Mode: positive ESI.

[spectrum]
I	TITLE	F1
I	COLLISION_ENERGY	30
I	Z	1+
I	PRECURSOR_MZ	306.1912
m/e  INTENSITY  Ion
59.0486  511  C3H7O+
113.0597  1000  C6H9O2+
143.8413  513
276.7379  519
Interpretation: Best ion formula, uncertain: C14H28NO6+. Confidence 0.54. Observed at 8.4 min.

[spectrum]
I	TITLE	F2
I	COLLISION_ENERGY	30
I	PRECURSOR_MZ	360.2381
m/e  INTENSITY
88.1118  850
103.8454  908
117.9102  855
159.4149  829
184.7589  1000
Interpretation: Best ion formula, uncertain: C18H34NO6+. A better scan would help confirm this. Much of the strong signal is not assigned to this ion. The spectrum may be mixed. Observed at 8.4 min.

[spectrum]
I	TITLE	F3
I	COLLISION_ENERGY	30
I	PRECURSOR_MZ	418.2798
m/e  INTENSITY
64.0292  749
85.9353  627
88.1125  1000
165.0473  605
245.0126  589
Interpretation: Best ion formula, uncertain: C21H40NO7+. A better scan would help confirm this. Much of the strong signal is not assigned to this ion. The spectrum may be mixed. Observed at 8.4 min.

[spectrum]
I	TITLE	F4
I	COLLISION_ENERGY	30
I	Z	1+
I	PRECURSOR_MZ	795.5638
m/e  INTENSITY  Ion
86.0963  52  C5H12N+
91.9593  28
128.9667  31
151.0408  30
184.0732  1000  C5H15NO4P+
185.0768  377
186.0777  251
223.8421  30
339.6973  27
346.6703  26
675.5272  26
Interpretation: Tentatively the lipid PC 36:6 (C44H76NO8P, [M+NH4]+). Another ion of the same compound would help confirm this. Confidence 0.51. Observed at 8.4 min.

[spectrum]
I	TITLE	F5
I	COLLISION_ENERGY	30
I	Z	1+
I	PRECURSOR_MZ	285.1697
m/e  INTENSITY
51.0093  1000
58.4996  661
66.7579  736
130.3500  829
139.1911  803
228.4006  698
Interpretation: Ion formula C15H25O5+; adduct and structure open. Another ion of the same compound would help confirm this. Much of the strong signal is not assigned to this ion. Observed at 8.4 min.

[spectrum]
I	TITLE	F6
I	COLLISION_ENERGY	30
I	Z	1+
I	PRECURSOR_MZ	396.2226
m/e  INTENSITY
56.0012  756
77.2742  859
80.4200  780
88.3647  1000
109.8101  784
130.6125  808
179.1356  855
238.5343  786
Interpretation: Best ion formula, uncertain: C17H34NO9+. Another ion of the same compound would help confirm this. Much of the strong signal is not assigned to this ion. Observed at 8.4 min.

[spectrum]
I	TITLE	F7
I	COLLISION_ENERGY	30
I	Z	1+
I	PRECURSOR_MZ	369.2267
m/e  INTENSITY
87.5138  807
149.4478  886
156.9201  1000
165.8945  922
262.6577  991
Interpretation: Best ion formula, uncertain: C20H33O6+. Another ion of the same compound would help confirm this. Much of the strong signal is not assigned to this ion. The spectrum may be mixed. Observed at 8.4 min.

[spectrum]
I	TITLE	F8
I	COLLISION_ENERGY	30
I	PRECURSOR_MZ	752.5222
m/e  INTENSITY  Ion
79.0543  88  C6H7+
81.0700  95  C6H9+
83.0856  66  C6H11+
91.0544  99  C7H7+
93.0696  103  C7H9+
95.0854  267  C7H11+
105.0704  47  C8H9+
107.0860  96  C8H11+
109.1010  103  C8H13+
117.0700  122  C9H9+
119.0858  71  C9H11+
121.1011  80  C9H13+
123.1165  52  C9H15+
131.0853  77  C10H11+
133.1004  51  C10H13+
143.0867  47
145.1010  67  C11H13+
147.1166  69  C11H15+
170.0576  593  C4H13NO4P+
184.0735  129  C5H15NO4P+
185.1319  66  C14H17+
201.1645  113
299.2580  733  C18H35O3+
339.2860  79
350.2748  53
583.4720  1000  C38H63O4+
584.4708  86
623.5060  118
Interpretation: [M+H]+ of C42H74NO8P; a weak lead is PE-NMe2(15:0/20:5(5Z,8Z,11Z,14Z,17Z)), CCC=CCC=CCC=CCC=CCC=CCCCC(=O)OC(COC(=O)CCCCCCCCCCCCCC)COP(=O)(O)OCCN(C)C or something close to it. Class: Glycerophospholipids. Confidence 0.52. Observed at 8.4 min.
Ranked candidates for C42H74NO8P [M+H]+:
  0.14 PE-NMe2(20:5(5Z,8Z,11Z,14Z,17Z)/15:0), CCC=CCC=CCC=CCC=CCC=CCCCC(=O)OCC(COP(=O)(O)OCCN(C)C)OC(=O)CCCCCCCCCCCCCC
  0.11 PE-NMe2(15:0/20:5(5Z,8Z,11Z,14Z,17Z)), CCC=CCC=CCC=CCC=CCC=CCCCC(=O)OC(COC(=O)CCCCCCCCCCCCCC)COP(=O)(O)OCCN(C)C
  0.75 not listed

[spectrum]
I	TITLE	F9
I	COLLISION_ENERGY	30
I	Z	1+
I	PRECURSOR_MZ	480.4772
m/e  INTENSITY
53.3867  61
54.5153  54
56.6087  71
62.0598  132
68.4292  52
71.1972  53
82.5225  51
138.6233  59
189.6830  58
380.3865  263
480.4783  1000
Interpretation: Best ion formula, uncertain: C31H62NO2+. Observed at 8.4 min.

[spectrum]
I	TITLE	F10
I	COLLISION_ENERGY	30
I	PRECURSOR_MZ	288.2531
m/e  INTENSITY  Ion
57.4650  199
80.2211  213
88.0755  437  C4H10NO+
106.0862  1000  C4H12NO2+
132.9280  218
Interpretation: [M+H]+ of C16H33NO3; a weak lead is Lauryl diethanolamide, CCCCCCCCCCCC(=O)N(CCO)CCO or something close to it. Confidence 0.52. The spectrum may be mixed. Observed at 8.4 min.
Ranked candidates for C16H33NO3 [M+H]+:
  0.32 Lauryl diethanolamide, CCCCCCCCCCCC(=O)N(CCO)CCO
  0.68 not listed

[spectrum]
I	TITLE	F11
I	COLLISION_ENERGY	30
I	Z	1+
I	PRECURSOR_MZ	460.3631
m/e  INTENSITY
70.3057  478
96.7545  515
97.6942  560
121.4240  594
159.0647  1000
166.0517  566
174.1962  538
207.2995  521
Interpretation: Ion formula C25H50NO6+; adduct and structure open. A better scan would help confirm this. Much of the strong signal is not assigned to this ion. The spectrum may be mixed. Observed at 8.4 min.

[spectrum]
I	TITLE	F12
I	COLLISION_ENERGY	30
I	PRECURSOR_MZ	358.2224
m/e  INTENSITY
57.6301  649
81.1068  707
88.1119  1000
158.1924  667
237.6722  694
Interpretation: Best ion formula, uncertain: C18H32NO6+. Another ion of the same compound would help confirm this. Much of the strong signal is not assigned to this ion. The spectrum may be mixed. Observed at 8.4 min.

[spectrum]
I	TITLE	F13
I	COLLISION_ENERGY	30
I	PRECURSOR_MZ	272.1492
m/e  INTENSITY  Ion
51.3631  386
72.5371  384
111.0443  590  C6H7O2+
128.7798  419
167.1065  1000  C10H15O2+
Interpretation: Ion formula C13H22NO5+; adduct and structure open. A better scan would help confirm this. Confidence 0.91. Observed at 8.4 min.

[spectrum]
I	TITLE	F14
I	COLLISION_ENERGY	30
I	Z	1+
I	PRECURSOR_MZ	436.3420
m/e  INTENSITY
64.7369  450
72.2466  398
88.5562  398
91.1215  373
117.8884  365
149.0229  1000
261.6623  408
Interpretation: Best ion formula, uncertain: C26H46NO4+. Much of the strong signal is not assigned to this ion. Observed at 8.4 min.

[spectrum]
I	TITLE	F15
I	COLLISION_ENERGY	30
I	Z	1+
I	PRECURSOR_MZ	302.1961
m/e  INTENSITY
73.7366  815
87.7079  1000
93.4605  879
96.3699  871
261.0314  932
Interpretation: Best ion formula, uncertain: C15H28NO5+. A better scan would help confirm this. Much of the strong signal is not assigned to this ion. Observed at 8.4 min.

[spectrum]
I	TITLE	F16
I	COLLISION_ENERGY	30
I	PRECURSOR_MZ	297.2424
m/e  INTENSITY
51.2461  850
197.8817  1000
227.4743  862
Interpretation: Best ion formula, uncertain: C18H33O3+. A better scan would help confirm this. Much of the strong signal is not assigned to this ion. The spectrum may be mixed. Observed at 8.4 min.

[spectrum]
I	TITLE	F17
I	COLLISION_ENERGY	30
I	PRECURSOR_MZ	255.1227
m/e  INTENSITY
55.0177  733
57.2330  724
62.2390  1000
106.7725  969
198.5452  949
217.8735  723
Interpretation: Best ion formula, uncertain: C13H19O5+. Another ion of the same compound would help confirm this. Much of the strong signal is not assigned to this ion. The spectrum may be mixed. Observed at 8.4 min.

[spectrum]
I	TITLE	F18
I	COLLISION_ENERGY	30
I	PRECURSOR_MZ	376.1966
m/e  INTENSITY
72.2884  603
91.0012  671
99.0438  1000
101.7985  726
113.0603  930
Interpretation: Best ion formula, uncertain: C17H30NO8+. A better scan would help confirm this. The spectrum may be mixed. Observed at 8.4 min.

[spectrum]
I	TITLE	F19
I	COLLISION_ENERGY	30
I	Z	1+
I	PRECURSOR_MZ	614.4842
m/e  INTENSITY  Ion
89.0599  1000  C4H9O2+
133.0863  968  C6H13O3+
154.0068  305
249.9858  288
Interpretation: Best ion formula, uncertain: C31H68NO10+. Confidence 0.62. Observed at 8.4 min.
Ranked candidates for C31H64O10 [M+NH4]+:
  0.18 CCCCCCCCCCCCCOCCOCCOCCOCCOCCOCCOCCOCCOCCO
  0.82 not listed

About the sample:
Organism or sample type: Caenorhabditis elegans
MS platform: Thermo Orbitrap ID-X Tribrid
Time: day 1 adult
Material: whole worms (day 1 adults)
Method: positive mode lipidomics, C18
Medium: NGM plates with OP50, 51 mM NaCl
Genotype: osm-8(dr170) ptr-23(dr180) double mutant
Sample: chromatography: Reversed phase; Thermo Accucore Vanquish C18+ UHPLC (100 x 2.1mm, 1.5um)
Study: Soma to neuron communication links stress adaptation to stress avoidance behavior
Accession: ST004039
